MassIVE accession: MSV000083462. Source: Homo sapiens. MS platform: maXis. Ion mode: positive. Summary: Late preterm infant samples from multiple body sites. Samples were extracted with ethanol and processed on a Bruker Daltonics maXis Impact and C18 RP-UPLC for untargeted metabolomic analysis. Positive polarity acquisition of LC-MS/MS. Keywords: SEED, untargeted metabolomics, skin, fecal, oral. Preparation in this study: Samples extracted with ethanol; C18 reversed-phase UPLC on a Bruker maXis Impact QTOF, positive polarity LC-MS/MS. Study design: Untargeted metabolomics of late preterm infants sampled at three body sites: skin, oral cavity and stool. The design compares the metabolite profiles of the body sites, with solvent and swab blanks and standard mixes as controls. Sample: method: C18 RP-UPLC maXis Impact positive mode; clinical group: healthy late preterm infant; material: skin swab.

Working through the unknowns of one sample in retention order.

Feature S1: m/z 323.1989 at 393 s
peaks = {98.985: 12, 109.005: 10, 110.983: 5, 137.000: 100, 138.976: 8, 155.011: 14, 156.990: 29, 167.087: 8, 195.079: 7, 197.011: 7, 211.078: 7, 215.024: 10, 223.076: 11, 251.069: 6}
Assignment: Ion C15H32O5P+, likely [M+H]+ of C15H31O5P; structure open. Likely class: Organic phosphonic acids and derivatives.
Chance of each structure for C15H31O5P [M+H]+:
butyl 3-dibutoxyphosphorylpropanoate, CCCCOC(=O)CCP(=O)(OCCCC)OCCCC, p=35%
butyl 2-dibutoxyphosphorylpropanoate, CCCCOC(=O)C(C)P(=O)(OCCCC)OCCCC, p=7%
none of these, p=58%
Fragment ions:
195.079 C7H16O4P+
137.000 C3H6O4P+
110.983 CH4O4P+
109.005 C2H6O3P+
98.985 H4O4P+

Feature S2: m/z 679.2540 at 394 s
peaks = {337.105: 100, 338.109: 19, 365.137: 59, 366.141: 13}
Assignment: Ion formula probably C38H40NaO10+. This ion alone may not settle the call.

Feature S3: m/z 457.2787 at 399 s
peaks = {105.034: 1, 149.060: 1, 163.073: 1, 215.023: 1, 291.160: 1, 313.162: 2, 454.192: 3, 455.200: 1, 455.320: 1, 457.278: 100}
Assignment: Composition C22H42NaO8+; not identified further.

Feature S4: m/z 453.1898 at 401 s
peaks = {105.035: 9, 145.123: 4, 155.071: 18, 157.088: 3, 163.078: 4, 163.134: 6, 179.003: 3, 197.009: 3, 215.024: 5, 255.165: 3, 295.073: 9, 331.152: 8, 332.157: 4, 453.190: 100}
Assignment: Ion formula probably C24H30NaO7+. A better scan would help confirm this.
Chance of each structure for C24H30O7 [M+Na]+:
CC(COCCOCCOCC(C)OC(=O)c1ccccc1)OC(=O)c1ccccc1, p=16%
none of these, p=84%
Fragment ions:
453.190 C24H30NaO7+ (precursor)
197.009 C8H5O6+
163.134 C8H19O3+
157.088 C8H13O3+
155.071 C8H11O3+
145.123 C8H17O2+
105.035 C7H5O+

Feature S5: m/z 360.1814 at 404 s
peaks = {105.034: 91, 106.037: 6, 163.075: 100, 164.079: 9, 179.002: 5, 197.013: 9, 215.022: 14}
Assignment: [M+NH4]+ of C20H22O5; best candidate, uncertain: Di(propylene glycol) dibenzoate, CC(COCC(C)OC(=O)c1ccccc1)OC(=O)c1ccccc1. Likely class: Benzene and substituted derivatives.
Chance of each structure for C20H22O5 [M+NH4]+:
Di(propylene glycol) dibenzoate, CC(COCC(C)OC(=O)c1ccccc1)OC(=O)c1ccccc1, p=62%
2-(2-benzoyloxypropoxy)propyl benzoate, CC(COC(=O)c1ccccc1)OCC(C)OC(=O)c1ccccc1, p=14%
2-(1-benzoyloxypropan-2-yloxy)propyl benzoate, CC(COC(=O)c1ccccc1)OC(C)COC(=O)c1ccccc1, p=6%
3-(3-benzoyloxypropoxy)propyl benzoate, O=C(OCCCOCCCOC(=O)c1ccccc1)c1ccccc1, p=4%
none of these, p=14%
Fragment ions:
163.075 C10H11O2+
105.034 C7H5O+

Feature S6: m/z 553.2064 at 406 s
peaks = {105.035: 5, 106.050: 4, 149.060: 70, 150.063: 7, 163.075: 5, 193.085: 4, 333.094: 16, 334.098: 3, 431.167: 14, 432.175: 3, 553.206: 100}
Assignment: Ion C28H34NaO10+, likely [M+Na]+ of C28H34O10; structure open.
Chance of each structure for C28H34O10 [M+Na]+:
bis[2-(2-benzoyloxyethoxy)ethyl] hexanedioate, O=C(CCCCC(=O)OCCOCCOC(=O)c1ccccc1)OCCOCCOC(=O)c1ccccc1, p=30%
none of these, p=70%
Fragment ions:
553.206 C28H34NaO10+ (precursor)
163.075 C10H11O2+
149.060 C9H9O2+
105.035 C7H5O+

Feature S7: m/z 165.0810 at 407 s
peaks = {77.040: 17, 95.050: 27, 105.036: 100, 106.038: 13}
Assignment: Ion formula probably C10H11O2+. The selected precursor is its M+2 isotope peak.

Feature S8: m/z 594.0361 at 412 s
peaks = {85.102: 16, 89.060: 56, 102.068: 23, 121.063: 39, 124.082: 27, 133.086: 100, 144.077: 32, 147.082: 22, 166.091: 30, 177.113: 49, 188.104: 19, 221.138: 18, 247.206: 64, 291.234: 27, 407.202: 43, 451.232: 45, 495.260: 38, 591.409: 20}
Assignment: Fragments with one fitting formula: 89.060 C4H9O2+, 85.102 C6H13+. Possible markers: 89.060 (polyethylene glycol unit).

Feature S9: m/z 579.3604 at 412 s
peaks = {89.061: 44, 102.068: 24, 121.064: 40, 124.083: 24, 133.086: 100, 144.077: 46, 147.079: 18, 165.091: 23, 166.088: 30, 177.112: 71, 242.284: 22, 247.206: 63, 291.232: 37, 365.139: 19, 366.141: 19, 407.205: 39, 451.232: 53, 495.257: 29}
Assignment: Fragments with one fitting formula: 89.061 C4H9O2+. Possible markers: 89.061 (polyethylene glycol unit).

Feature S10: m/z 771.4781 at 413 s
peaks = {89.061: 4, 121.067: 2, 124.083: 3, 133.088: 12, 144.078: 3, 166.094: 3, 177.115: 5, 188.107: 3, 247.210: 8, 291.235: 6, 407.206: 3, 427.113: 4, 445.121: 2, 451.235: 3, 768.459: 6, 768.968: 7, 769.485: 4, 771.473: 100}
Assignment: Fragments with one fitting formula: 89.061 C4H9O2+. Possible markers: 89.061 (polyethylene glycol unit).

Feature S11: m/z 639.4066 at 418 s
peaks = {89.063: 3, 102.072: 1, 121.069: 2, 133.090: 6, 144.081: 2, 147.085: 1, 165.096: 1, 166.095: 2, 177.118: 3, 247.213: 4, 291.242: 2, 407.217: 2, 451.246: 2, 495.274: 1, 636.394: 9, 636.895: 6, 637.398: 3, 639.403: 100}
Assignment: Ion formula probably C33H60NaO10+. A better scan would help confirm this.

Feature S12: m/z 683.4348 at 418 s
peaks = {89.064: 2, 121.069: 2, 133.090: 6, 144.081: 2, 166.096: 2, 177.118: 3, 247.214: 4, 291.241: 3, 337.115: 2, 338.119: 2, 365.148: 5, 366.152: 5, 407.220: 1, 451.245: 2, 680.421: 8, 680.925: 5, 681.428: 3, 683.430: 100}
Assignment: Ion formula probably C35H64NaO11+. A better scan would help confirm this.

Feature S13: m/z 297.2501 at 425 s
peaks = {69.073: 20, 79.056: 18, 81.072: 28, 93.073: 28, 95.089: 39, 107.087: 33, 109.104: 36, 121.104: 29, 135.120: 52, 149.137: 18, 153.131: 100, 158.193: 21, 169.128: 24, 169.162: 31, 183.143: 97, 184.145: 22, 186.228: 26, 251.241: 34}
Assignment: Fragments with one fitting formula: 158.193 C10H24N+, 81.072 C6H9+.

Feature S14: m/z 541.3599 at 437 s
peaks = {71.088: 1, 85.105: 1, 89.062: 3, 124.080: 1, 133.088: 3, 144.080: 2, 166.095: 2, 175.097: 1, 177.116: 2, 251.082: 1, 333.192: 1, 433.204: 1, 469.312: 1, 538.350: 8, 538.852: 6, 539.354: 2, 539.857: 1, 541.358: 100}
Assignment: Ion formula probably C26H53O11+. The call may need more than this one scan.

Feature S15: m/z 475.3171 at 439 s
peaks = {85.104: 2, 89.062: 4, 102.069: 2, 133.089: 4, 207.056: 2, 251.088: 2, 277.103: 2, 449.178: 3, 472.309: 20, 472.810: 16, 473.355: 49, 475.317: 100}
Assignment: Ion formula probably C27H43N2O5+. The call may need more than this one scan.

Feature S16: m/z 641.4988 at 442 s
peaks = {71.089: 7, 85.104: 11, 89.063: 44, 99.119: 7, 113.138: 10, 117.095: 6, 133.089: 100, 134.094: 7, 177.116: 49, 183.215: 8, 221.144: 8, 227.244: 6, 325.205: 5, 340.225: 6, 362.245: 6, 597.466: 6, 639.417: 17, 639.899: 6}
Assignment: Fragments with one fitting formula: 99.119 C7H15+.

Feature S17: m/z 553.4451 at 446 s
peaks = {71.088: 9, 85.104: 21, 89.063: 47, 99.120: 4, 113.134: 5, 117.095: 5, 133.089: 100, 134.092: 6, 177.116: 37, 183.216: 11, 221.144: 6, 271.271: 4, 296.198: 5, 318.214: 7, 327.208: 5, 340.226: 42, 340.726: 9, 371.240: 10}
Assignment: Ion formula probably C28H61N2O8+. This ion alone may not settle the call.
Fragment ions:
371.240 C15H35N2O8+
113.134 C8H17+

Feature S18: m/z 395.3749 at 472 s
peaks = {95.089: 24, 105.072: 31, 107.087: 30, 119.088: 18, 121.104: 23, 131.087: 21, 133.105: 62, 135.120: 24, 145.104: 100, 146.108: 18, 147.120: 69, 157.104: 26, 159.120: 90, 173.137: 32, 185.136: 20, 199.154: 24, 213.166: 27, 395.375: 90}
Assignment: Fragments with one fitting formula: 107.087 C8H11+.

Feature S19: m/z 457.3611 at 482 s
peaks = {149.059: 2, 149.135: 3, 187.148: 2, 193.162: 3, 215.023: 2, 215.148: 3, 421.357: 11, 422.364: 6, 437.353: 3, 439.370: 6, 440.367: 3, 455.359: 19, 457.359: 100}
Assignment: Neutral losses: HF to 437.353. Fragments with one fitting formula: 149.135 C11H17+.

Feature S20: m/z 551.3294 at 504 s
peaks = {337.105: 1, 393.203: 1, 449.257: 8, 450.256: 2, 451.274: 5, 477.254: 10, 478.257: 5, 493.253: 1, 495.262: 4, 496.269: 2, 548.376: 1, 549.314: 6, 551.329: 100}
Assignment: Ion C33H44FN2O4+, likely [M+H]+ of C33H43FN2O4; structure open. A better scan would help confirm this.
Chance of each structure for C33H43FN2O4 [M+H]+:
Cc1nc2c(cc(C3CCC(C)(C)CC3)n2C)c(-c2cc(F)c3c(c2C)CCCO3)c1C(OC(C)(C)C)C(=O)O, p=27%
none of these, p=73%
Fragment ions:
551.329 C33H44FN2O4+ (precursor)
495.262 C29H36FN2O4+
493.253 C29H34FN2O4+
477.254 C29H34FN2O3+
393.203 C25H29O4+

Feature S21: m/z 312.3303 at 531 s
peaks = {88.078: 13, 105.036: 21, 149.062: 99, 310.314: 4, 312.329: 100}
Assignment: Ion formula probably C20H42NO+. A better scan would help confirm this. Much of the strong signal is not assigned to this ion.

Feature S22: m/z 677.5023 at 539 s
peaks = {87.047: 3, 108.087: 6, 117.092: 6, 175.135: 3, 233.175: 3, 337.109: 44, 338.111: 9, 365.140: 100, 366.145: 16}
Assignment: Ion formula probably C37H70N2NaO7+. A better scan would help confirm this.

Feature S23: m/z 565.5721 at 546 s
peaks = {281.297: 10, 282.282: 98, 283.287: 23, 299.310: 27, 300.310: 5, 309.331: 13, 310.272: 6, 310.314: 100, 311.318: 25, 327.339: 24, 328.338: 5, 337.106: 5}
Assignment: Likely N-[2-(hexadecanoylamino)ethyl]octadecanamide, CCCCCCCCCCCCCCCCCC(=O)NCCNC(=O)CCCCCCCCCCCCCCC or a close isomer (C36H72N2O2, [M+H]+). Likely class: Fatty Acyls.
Chance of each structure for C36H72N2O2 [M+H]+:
N-[2-(hexadecanoylamino)ethyl]octadecanamide, CCCCCCCCCCCCCCCCCC(=O)NCCNC(=O)CCCCCCCCCCCCCCC, p=73%
none of these, p=27%
Fragment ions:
327.339 C20H43N2O+
310.314 C20H40NO+
310.272 C19H36NO2+
309.331 C20H41N2+
282.282 C18H36NO+
281.297 C18H37N2+

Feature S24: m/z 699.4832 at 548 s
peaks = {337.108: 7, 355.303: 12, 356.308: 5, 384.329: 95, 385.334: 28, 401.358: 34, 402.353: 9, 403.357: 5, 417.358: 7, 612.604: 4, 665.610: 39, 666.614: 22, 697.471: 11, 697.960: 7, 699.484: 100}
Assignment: Tentatively the lipid PC 30:4 (C38H68NO8P, [M+H]+). The selected precursor is its M+1 isotope peak.

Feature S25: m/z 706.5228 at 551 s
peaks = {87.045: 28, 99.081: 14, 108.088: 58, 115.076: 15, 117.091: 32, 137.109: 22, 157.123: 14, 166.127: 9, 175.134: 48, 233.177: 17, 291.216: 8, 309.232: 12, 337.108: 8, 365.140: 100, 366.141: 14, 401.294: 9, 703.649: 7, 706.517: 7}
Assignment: Fragments with one fitting formula: 137.109 C8H13N2+, 87.045 C4H7O2+.
